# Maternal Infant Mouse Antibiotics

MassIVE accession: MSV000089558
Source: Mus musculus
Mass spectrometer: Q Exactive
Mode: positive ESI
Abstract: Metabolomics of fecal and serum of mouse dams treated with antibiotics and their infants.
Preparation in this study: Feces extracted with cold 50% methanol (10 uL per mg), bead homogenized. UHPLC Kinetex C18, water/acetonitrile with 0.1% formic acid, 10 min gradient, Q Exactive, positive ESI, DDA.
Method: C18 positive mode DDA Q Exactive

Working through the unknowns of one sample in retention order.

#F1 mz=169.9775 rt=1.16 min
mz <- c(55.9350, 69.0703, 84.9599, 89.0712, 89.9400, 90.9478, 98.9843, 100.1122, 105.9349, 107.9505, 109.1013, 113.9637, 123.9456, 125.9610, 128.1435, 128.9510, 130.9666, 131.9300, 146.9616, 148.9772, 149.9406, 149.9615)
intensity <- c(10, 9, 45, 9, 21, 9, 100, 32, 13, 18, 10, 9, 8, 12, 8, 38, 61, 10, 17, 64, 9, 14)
Reads as inorganic or metal-containing ion. (p = 0.80)

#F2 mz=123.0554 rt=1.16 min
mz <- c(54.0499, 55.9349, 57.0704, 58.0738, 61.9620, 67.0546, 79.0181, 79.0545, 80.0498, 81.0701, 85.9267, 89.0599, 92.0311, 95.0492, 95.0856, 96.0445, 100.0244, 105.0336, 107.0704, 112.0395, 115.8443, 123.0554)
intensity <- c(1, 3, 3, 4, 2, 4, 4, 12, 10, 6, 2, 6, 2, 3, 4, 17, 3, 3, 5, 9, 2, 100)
Precursor loses HCN to 96.0445, HNCO to 80.0498. Likely Nicotinamide, NC(=O)c1cccnc1 (C6H6N2O, [M+H]+).

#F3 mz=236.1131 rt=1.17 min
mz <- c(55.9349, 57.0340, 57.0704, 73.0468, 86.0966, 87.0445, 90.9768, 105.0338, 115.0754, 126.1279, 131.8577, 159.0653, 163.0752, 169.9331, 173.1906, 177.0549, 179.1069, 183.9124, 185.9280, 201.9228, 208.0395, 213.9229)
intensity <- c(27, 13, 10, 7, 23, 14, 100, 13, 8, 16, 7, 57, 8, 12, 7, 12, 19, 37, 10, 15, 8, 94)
Composition C9H18NO6+; not identified further. Some main peaks are unassigned, so the spectrum may be mixed.
